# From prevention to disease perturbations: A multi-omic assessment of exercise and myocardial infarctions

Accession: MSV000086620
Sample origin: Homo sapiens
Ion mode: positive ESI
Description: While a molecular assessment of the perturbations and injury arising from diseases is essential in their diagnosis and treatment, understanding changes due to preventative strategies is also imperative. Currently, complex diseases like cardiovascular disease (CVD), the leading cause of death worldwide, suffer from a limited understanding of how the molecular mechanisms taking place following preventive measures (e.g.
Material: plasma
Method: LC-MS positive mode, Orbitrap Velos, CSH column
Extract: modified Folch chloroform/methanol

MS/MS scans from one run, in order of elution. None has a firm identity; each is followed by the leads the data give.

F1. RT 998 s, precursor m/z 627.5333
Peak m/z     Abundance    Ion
341.3050     100          C21H41O3+
627.5342     39           C41H71O4+ precursor
95.0852      31           C7H11+
119.0855     22           C9H11+
203.1795     21           C15H23+
91.0539      19           C7H7+
133.1011     19           C10H13+
109.1011     18           C8H13+
105.0697     16           C8H9+
93.0696      12           C7H9+
Best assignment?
Ion formula probably C41H71O4+.

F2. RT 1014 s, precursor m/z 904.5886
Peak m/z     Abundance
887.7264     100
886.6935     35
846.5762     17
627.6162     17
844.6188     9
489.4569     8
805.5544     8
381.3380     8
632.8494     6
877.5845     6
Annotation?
Ion formula probably C47H87NO13P+. Some main peaks are unassigned, so the spectrum may be mixed.

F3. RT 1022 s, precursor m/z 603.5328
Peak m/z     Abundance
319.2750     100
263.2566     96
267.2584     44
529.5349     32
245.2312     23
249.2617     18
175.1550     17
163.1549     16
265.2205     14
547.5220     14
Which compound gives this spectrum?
Ion formula probably C39H71O4+.

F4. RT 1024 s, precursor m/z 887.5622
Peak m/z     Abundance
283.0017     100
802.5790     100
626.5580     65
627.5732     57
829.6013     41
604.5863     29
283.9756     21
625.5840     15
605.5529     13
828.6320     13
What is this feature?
Ion formula probably C47H84O13P+. A better scan would help confirm this.

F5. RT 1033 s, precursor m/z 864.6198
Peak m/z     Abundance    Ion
806.6154     100          C44H88NO9S+
804.5319     93
779.6057     53
524.3354     32
805.4348     19
803.8091     17
525.3436     14           C26H53O8S+
478.4337     13
802.6561     13
526.3592     13           C25H52NO10+
What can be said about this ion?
Ion formula probably C46H90NO11S+. A better scan would help confirm this.

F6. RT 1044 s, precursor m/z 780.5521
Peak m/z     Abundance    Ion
184.0019     100
720.4715     20           C41H69O8P+•
721.4677     12
What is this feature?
Probably PC 36:5, C44H78NO8P, as [M+H]+.

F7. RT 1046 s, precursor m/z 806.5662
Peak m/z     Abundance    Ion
184.0387     100          C11H6NO2+
746.5248     86           C44H75O7P+•
747.4954     44           C43H72O8P+
622.4970     15
745.5415     9
623.4851     6
What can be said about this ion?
Probably PC 38:6, C46H80NO8P, as [M+H]+.

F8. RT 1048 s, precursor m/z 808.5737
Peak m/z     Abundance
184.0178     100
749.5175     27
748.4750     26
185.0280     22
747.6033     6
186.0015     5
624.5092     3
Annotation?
Ion formula probably C46H81NO8P+. What was isolated is the M+2 isotope of that ion.

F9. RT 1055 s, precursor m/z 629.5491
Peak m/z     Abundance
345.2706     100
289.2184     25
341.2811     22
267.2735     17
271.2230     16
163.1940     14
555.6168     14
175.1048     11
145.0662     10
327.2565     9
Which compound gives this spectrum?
Ion formula probably C41H73O4+. Some main peaks are unassigned, so the spectrum may be mixed.

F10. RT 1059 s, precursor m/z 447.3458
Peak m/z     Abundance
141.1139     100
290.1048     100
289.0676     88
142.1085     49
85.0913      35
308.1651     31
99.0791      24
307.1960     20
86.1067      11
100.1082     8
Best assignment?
Ion formula probably C28H47O4+. A better scan would help confirm this. Some main peaks are unassigned, so the spectrum may be mixed.

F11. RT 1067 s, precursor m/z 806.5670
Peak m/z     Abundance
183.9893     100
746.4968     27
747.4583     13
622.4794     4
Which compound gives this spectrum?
Ion formula probably C46H81NO8P+. A better scan would help confirm this.

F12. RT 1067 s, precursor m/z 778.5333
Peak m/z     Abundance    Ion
595.4702     100
146.9819     75           C2H5NaO4P+
573.4879     30           C37H65O4+
596.4733     17
719.4621     16           C39H69NaO8P+
184.0736     7
463.2221     6            C23H37NaO6P+
313.2741     6            C19H37O3+
574.4910     5
778.5355     4            C42H78NNaO8P+ precursor
What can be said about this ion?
Ion formula probably C42H78NNaO8P+. Likely class: Glycerophospholipids.

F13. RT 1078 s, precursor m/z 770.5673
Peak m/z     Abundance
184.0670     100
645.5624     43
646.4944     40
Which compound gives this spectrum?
Ion formula probably C43H81NO8P+. Some main peaks are unassigned, so the spectrum may be mixed.

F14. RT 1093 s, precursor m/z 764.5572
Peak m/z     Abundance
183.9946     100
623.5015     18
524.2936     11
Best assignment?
Probably PC 36:4, C44H80NO8P, as [M+H-H2O]+.

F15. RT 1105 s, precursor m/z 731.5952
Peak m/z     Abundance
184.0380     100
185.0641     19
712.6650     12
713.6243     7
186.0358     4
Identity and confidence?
Ion formula probably C41H82N2O6P+. What was isolated is the M+2 isotope of that ion.

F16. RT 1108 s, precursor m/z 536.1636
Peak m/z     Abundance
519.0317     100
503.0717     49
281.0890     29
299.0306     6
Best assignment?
Reads as siloxane background ion. A better scan would help confirm this.

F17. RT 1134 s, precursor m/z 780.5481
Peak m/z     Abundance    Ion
146.9818     100          C2H5NaO4P+
597.4849     80
575.5034     51
184.0734     21
721.4775     15           C39H71NaO8P+
465.2375     7            C23H39NaO6P+
780.5509     4            C42H80NNaO8P+ precursor
598.4914     4
95.0852      3
Identity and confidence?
C42H80NNaO8P+; most likely C42H80NO8P as [M+Na]+. No structure assigned. Likely class: Glycerophospholipids.

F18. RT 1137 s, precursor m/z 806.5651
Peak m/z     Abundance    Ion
623.5009     100
747.4927     57           C41H73NaO8P+
146.9817     51           C2H5NaO4P+
806.5663     34           C44H82NNaO8P+ precursor
601.5189     29
184.0733     12
465.2374     3
What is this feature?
Probably PC 36:3, C44H82NO8P, as [M+Na]+.

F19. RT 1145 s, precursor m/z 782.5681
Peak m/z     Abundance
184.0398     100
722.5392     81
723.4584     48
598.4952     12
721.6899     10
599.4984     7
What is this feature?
Ion formula probably C44H81NO8P+. Some main peaks are unassigned, so the spectrum may be mixed.

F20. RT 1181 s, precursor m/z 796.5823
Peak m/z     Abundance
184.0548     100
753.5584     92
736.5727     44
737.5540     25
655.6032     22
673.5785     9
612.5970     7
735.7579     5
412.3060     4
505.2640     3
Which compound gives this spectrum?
Ion formula probably C45H83NO8P+. A better scan would help confirm this. Some main peaks are unassigned, so the spectrum may be mixed.

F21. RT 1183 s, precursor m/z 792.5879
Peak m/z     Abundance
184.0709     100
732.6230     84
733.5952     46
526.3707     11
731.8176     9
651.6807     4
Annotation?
Composition C46H83NO7P+; not identified further. A better scan would help confirm this.

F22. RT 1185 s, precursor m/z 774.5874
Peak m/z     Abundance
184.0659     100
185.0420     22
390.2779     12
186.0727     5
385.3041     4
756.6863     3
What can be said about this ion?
Ion formula probably C46H80NO8+. A better scan would help confirm this. Some main peaks are unassigned, so the spectrum may be mixed.

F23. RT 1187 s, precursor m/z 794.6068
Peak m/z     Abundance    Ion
184.0876     100
735.5616     99
611.5563     19           C45H71+
736.4939     16
612.5390     4
What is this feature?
C46H85NO7P+; most likely C46H84NO7P as [M+H]+. No structure assigned. Likely class: Glycerophospholipids. A better scan would help confirm this.

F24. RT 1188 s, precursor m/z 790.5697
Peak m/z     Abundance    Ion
731.4985     100          C41H73NaO7P+
607.5062     72
146.9818     48           C2H5NaO4P+
585.5240     26
732.5016     21
608.5097     14
790.5712     7            C44H82NNaO7P+ precursor
586.5278     5
What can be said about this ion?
C44H82NNaO7P+; most likely C44H82NO7P as [M+Na]+. No structure assigned. Likely class: Glycerophospholipids.

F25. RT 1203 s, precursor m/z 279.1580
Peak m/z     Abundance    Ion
149.0232     100          C8H5O3+
223.0518     23
Identity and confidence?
C16H23O4+; most likely C16H22O4 as [M+H]+. No structure assigned. Likely class: Benzene and substituted derivatives.
Possible structures for C16H22O4 [M+H]+ (probability): Dibutyl phthalate, CCCCOC(=O)c1ccccc1C(=O)OCCCC, p=0.27 | Diisobutyl phthalate, CC(C)COC(=O)c1ccccc1C(=O)OCC(C)C, p=0.06 | Octyl hydrogen phthalate, CCCCCCCCOC(=O)c1ccccc1C(=O)O, p=0.05 | other, p=0.62

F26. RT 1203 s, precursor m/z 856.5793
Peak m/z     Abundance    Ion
673.5161     100
146.9818     42           C2H5NaO4P+
674.5201     31
651.5347     19
797.5099     14           C45H75NaO8P+
652.5386     6
513.2378     5            C27H39NaO6P+
798.5126     5
Best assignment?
A weak lead: PC 40:6, C48H84NO8P, [M+Na]+.

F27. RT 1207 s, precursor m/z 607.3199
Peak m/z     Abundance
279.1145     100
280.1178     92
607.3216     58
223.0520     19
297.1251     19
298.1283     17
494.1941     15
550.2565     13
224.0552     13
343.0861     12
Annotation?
Ion formula probably C33H51O6P2+. What was isolated is the M+2 isotope of that ion.

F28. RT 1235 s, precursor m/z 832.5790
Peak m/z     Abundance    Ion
649.5166     100
146.9817     43           C2H5NaO4P+
773.5086     17           C43H75NaO8P+
650.5209     16
627.5344     15
341.3051     8            C21H41O3+
489.2373     5            C25H39NaO6P+
832.5825     5            C46H84NNaO8P+ precursor
Which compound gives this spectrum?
A weak lead: PC 38:4, C46H84NO8P, [M+Na]+.

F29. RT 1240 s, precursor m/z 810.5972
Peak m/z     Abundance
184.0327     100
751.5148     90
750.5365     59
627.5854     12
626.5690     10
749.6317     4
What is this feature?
Ion formula probably C46H85NO8P+. A better scan would help confirm this.

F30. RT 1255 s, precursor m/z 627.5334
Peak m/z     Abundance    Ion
341.3048     100          C21H41O3+
627.5336     40           C41H71O4+ precursor
95.0852      30           C7H11+
119.0854     23           C9H11+
203.1793     22           C15H23+
133.1011     19           C10H13+
91.0539      19           C7H7+
109.1010     18           C8H13+
105.0696     16           C8H9+
93.0695      12           C7H9+
What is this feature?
Ion formula probably C41H71O4+.
